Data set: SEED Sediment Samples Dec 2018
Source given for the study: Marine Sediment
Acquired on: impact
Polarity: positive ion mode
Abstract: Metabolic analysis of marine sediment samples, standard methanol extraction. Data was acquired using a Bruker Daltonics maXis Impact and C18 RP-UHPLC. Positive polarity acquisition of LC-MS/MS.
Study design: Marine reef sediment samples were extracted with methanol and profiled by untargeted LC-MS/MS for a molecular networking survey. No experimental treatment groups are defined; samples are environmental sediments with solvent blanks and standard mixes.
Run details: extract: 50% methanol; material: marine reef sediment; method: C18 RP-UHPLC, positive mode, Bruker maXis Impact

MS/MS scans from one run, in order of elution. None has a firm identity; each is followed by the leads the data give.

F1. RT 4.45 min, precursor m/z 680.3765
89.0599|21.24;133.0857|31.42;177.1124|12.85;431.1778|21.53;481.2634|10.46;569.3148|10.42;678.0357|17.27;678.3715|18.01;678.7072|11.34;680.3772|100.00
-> By mass alone: 133.0857 C6H13O3+, 89.0599 C4H9O2+. No formula scored well. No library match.

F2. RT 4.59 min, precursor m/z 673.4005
89.0592|17.14 "C4H9O2+";133.0853|46.34 "C6H13O3+";177.1119|13.34 "C8H17O4+";215.1276|100.00 "C11H19O4+";216.1313|14.10;259.1559|17.99;303.1852|8.33;613.3395|9.61;670.3724|12.23;670.7042|8.44
-> Tentative composition C31H61O15+. Confidence 0.80.
Candidates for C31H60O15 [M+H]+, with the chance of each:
0.10 C#CCOCCOCCOCCOCCOCCOCCOCCOCCOCCOCCOCCOCCOCCOCCO
0.90 other

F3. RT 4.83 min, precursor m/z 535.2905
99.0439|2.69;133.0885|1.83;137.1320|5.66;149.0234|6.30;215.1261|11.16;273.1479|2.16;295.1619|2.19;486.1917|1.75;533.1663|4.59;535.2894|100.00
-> By mass alone: 137.1320 C10H17+, 99.0439 C5H7O2+. No formula scored well. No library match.

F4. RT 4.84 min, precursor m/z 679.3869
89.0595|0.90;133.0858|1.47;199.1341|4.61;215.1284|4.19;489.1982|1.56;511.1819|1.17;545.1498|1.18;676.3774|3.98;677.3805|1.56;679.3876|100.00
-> By mass alone: 133.0858 C6H13O3+, 89.0595 C4H9O2+. No formula scored well. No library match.

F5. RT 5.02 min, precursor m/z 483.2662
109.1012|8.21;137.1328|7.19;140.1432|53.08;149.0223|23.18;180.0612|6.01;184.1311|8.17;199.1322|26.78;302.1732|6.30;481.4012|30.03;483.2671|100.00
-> By mass alone: 140.1432 C9H18N+, 137.1328 C10H17+, 109.1012 C8H13+. No formula scored well. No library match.

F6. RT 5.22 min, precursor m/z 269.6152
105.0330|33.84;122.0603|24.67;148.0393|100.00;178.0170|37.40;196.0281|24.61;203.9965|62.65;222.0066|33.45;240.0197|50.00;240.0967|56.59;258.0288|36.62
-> No formula scored well. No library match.

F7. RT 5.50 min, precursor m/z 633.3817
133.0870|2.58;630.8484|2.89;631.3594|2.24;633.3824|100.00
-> Tentative composition C40H49N4O3+. This scan alone may not settle the call.

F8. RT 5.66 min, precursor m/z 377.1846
95.0858|7.00 "C7H11+";105.0335|100.00 "C7H5O+";106.0374|4.61;122.0600|26.66 "C7H8NO+";134.0591|8.62 "C8H8NO+";137.1321|33.06 "C10H17+";154.1591|21.73 "C10H20N+";257.2017|3.27;258.1849|21.01 "C17H24NO+";377.1833|3.39 "C21H26N2NaO3+ (precursor)"
-> Tentative composition C21H26N2NaO3+. Another ion of the same compound would help confirm this. Confidence 0.71.

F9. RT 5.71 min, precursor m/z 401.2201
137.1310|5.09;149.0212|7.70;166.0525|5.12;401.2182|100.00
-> Composition C24H30N2NaO2+; not identified further. Another ion of the same compound would help confirm this.

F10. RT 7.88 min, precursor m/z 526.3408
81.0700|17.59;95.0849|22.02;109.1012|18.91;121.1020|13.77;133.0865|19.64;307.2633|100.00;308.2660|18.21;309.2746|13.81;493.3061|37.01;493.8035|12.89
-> By mass alone: 109.1012 C8H13+, 95.0849 C7H11+, 81.0700 C6H9+. No formula scored well. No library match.

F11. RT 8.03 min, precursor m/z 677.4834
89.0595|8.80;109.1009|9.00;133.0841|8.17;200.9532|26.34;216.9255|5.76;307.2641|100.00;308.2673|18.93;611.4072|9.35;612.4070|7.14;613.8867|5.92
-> By mass alone: 109.1009 C8H13+, 89.0595 C4H9O2+. No formula scored well. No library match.

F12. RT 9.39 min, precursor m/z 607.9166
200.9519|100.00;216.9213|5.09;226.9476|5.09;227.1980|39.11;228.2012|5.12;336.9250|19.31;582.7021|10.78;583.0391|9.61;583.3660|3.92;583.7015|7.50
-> Reads as inorganic or metal-containing ion. Confidence 0.80.

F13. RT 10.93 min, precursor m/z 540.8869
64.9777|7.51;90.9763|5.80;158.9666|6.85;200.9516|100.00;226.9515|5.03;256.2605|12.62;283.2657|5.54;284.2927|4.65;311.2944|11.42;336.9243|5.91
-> Reads as inorganic or metal-containing ion. Confidence 0.80.
